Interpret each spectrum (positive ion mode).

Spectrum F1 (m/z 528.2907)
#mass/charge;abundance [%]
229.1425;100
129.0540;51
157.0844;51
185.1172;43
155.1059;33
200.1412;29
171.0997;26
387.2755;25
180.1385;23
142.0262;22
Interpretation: Formula candidates: C28H43NNaO7+, score 0.12. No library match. Observed at 326 s.

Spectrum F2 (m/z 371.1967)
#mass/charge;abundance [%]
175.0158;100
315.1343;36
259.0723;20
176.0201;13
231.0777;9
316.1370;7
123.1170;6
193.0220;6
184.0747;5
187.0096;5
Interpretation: Best ion formula, uncertain: C21H27N2O4+. This scan alone may not settle the call. Some main peaks are unassigned, so the spectrum may be mixed. Observed at 331 s.

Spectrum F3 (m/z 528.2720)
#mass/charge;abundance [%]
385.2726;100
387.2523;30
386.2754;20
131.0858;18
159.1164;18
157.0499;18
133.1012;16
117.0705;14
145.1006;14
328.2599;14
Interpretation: Neutral losses: C2H8NO4P to 387.2523. By mass alone: 159.1164 C12H15+, 145.1006 C11H13+, 133.1012 C10H13+, 131.0858 C10H11+, 117.0705 C9H9+. No formula scored well. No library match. Observed at 333 s.

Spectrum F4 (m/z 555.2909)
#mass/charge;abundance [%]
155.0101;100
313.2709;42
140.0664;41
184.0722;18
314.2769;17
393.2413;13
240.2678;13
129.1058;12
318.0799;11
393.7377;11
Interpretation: Best ion formula, uncertain: C25H48O11P+. This scan alone may not settle the call. Confidence 0.75. Observed at 334 s.
Assigned peaks: 155.0101: C3H8O5P+ | 313.2709: C19H37O3+ | 393.2413: C19H38O6P+

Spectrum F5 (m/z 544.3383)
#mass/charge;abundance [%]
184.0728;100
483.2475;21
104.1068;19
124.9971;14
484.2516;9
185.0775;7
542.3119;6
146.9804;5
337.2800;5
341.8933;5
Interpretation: Likely formula C28H50NO7P ([M+H]+, ion C28H51NO7P+). Confidence 0.87. Observed at 337 s.
Assigned peaks: 104.1068: C5H14NO+

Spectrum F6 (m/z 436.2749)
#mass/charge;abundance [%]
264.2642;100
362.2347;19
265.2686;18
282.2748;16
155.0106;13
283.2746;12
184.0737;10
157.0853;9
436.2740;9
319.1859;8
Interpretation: No formula scored well. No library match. Observed at 339 s.

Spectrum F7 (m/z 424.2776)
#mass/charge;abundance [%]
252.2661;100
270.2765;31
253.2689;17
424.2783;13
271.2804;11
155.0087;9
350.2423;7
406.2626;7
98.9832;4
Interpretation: Tentatively the lipid LPE O-15:1 (C20H42NO6P, [M+H]+). Confidence 0.83. Observed at 341 s.
Assigned peaks: 98.9832: H4O4P+ | 155.0087: C3H8O5P+ | 252.2661: C17H34N+ | 270.2765: C17H36NO+ | 350.2423: C17H37NO4P+ | 424.2783: precursor

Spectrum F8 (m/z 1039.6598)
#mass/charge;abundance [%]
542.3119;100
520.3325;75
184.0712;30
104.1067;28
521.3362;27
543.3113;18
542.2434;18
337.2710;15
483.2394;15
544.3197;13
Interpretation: Best ion formula, uncertain: C52H101N2O14P2+. This scan alone may not settle the call. Some main peaks are unassigned, so the spectrum may be mixed. Observed at 342 s.

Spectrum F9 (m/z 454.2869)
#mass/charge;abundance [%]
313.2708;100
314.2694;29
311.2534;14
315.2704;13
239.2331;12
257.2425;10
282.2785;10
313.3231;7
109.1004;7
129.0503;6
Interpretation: Neutral losses: C2H8NO4P to 313.2708. No formula scored well. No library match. Observed at 342 s.

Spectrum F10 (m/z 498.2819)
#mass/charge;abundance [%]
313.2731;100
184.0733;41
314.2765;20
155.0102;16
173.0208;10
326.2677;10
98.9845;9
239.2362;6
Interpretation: Probably LPS 16:0, C22H44NO9P, as [M+H]+. Confidence 0.74. Observed at 342 s.
Assigned peaks: 98.9845: H4O4P+ | 155.0102: C3H8O5P+ | 173.0208: C3H10O6P+ | 239.2362: C16H31O+ | 313.2731: C19H37O3+ | 326.2677: C19H36NO3+

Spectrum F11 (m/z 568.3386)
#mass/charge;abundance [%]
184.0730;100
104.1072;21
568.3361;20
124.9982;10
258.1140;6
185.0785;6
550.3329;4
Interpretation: Probably LPC 22:6, C30H50NO7P, as [M+H]+. Confidence 0.80. Observed at 346 s.
Assigned peaks: 104.1072: C5H14NO+ | 124.9982: C2H6O4P+ | 568.3361: precursor

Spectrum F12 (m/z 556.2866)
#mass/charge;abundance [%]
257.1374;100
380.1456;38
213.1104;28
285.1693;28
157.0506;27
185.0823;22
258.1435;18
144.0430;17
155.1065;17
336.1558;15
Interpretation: Formula candidates: C29H43NNaO8+, score 0.11. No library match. Observed at 346 s.

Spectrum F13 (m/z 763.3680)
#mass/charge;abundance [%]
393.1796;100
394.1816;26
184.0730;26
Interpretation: Best ion formula, uncertain: C38H62NaO10P2+. This ion alone may not settle the call. Confidence 0.74. Observed at 349 s.

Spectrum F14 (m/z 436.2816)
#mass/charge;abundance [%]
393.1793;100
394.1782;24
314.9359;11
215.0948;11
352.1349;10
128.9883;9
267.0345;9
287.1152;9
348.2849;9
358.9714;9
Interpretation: Best ion formula, uncertain: C21H43NO6P+. This scan alone may not settle the call. Some main peaks are unassigned, so the spectrum may be mixed. Observed at 351 s.

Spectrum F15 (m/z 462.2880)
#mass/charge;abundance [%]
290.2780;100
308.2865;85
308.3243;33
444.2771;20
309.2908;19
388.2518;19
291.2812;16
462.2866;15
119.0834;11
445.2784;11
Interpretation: Neutral losses: H2O to 444.2771. No formula scored well. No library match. Observed at 352 s.

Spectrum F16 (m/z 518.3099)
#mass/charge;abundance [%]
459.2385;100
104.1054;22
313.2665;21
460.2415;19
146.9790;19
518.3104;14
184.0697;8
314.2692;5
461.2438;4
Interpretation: Neutral losses: C3H9N to 459.2385. By mass alone: 104.1054 C5H14NO+. No formula scored well. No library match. Observed at 353 s.

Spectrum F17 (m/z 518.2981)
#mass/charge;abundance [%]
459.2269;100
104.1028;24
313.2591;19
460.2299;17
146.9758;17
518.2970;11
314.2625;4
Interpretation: Neutral losses: C3H9N to 459.2269. Formula candidates: C24H50KNO6P+, score 0.11. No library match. Observed at 354 s.

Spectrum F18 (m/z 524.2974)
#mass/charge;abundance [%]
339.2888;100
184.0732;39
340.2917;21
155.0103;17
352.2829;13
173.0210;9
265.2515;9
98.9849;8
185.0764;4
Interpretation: Tentatively the lipid LPS 18:1 (C24H46NO9P, [M+H]+). Confidence 0.66. Observed at 359 s.
Assigned peaks: 98.9849: H4O4P+ | 155.0103: C3H8O5P+ | 173.0210: C3H10O6P+ | 265.2515: C18H33O+ | 339.2888: C21H39O3+ | 352.2829: C21H38NO3+

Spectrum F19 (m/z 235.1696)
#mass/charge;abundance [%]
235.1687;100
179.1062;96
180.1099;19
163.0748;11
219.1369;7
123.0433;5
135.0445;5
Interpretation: [M+H]+ of C15H22O2, probably 3,5-Ditert-butyl-4-hydroxybenzaldehyde, CC(C)(C)c1cc(C=O)cc(C(C)(C)C)c1O. Confidence 0.87. Observed at 363 s.
Assigned peaks: 123.0433: C7H7O2+ | 135.0445: C8H7O2+ | 163.0748: C10H11O2+ | 179.1062: C11H15O2+ | 219.1369: C14H19O2+ | 235.1687: precursor
Possible structures for C15H22O2 [M+H]+ (probability): 3,5-Ditert-butyl-4-hydroxybenzaldehyde, CC(C)(C)c1cc(C=O)cc(C(C)(C)C)c1O (0.87) | 3,5-Di-tert-butylsalicylaldehyde, CC(C)(C)c1cc(C=O)c(O)c(C(C)(C)C)c1 (0.05) | none of these (0.08)

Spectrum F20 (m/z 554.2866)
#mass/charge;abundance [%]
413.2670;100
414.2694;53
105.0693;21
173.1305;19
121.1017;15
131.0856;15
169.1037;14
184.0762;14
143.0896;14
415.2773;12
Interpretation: Neutral losses: C2H8NO4P to 413.2670. By mass alone: 131.0856 C10H11+, 121.1017 C9H13+, 105.0693 C8H9+. No formula scored well. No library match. Observed at 363 s.

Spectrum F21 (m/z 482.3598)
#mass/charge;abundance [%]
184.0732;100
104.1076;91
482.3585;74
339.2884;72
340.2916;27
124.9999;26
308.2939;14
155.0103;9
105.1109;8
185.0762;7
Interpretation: Probably LPC O-16:0, C24H52NO6P, as [M+H]+. Confidence 0.76. Observed at 365 s.
Assigned peaks: 104.1076: C5H14NO+ | 124.9999: C2H6O4P+ | 155.0103: C3H8O5P+ | 339.2884: C21H39O3+ | 482.3585: precursor

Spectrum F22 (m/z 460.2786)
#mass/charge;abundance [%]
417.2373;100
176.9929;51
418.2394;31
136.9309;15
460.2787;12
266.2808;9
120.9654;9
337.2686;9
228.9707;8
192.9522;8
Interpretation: Likely formula C21H44NO6P ([M+Na]+, ion C21H44NNaO6P+). Confidence 0.96. Observed at 366 s.
Assigned peaks: 337.2686: C19H38NaO3+ | 417.2373: C19H39NaO6P+ | 460.2787: precursor

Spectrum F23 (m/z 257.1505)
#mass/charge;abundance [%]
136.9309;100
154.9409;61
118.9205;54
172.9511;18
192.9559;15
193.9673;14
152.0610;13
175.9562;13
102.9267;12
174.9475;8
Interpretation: The ion is C15H22NaO2+. This ion alone may not settle the call. Some main peaks are unassigned, so the spectrum may be mixed. Observed at 367 s.

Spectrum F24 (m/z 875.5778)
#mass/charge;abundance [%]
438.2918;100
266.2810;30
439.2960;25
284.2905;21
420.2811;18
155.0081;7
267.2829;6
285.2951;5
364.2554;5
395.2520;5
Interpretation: Best ion formula, uncertain: C42H89N2O12P2+. Confidence 0.58. Observed at 368 s.
Assigned peaks: 155.0081: C5H3N2O4+

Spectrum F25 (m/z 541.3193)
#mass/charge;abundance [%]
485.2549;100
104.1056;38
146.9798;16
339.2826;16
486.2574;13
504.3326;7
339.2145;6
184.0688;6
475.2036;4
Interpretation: Neutral losses: C4H8 to 485.2549. By mass alone: 104.1056 C5H14NO+. No formula scored well. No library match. Observed at 372 s.

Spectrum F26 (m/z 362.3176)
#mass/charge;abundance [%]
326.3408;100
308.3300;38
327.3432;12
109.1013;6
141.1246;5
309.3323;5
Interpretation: Best ion formula, uncertain: C21H45ClNO+. Confidence 0.59. Observed at 375 s.
Assigned peaks: 109.1013: C8H13+ | 308.3300: C21H42N+ | 326.3408: C21H44NO+

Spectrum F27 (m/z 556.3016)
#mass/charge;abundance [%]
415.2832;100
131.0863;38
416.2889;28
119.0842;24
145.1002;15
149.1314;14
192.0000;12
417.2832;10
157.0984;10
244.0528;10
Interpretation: Best ion formula, uncertain: C28H47NO8P+. Confidence 0.83. Observed at 376 s.
Assigned peaks: 119.0842: C9H11+ | 131.0863: C10H11+ | 145.1002: C11H13+ | 149.1314: C11H17+ | 415.2832: C26H39O4+

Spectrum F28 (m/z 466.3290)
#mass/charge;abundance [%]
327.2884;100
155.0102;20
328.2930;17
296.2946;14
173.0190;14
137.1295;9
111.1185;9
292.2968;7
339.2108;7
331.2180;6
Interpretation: Best ion formula, uncertain: C23H49NO6P+. Confidence 0.87. Observed at 376 s.
Assigned peaks: 155.0102: C3H8O5P+ | 173.0190: C3H10O6P+ | 292.2968: C20H38N+ | 296.2946: C19H38NO+ | 327.2884: C20H39O3+

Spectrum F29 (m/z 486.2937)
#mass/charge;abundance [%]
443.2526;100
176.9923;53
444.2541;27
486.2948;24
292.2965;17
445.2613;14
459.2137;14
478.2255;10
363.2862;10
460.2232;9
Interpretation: Tentatively the lipid LPE O-18:2 (C23H46NO6P, [M+Na]+). Confidence 0.60. Observed at 384 s.
Assigned peaks: 176.9923: C3H7NaO5P+ | 292.2965: C18H39NNa+ | 363.2862: C21H40NaO3+ | 443.2526: C21H41NaO6P+ | 486.2948: precursor

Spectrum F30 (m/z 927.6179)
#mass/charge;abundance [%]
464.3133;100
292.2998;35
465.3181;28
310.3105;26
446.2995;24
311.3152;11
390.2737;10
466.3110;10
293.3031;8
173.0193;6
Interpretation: Best ion formula, uncertain: C46H93N2O12P2+. Confidence 0.53. Observed at 384 s.
Assigned peaks: 292.2998: C20H38N+ | 310.3105: C20H40NO+ | 390.2737: C20H41NO4P+

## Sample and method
Sample origin: Homo sapiens
Acquired on: maXis
Study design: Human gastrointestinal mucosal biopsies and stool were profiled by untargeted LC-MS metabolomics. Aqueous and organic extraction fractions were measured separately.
Run details: method: organic extract, maXis; material: gastrointestinal mucosal biopsy or stool
Title: Human dataset
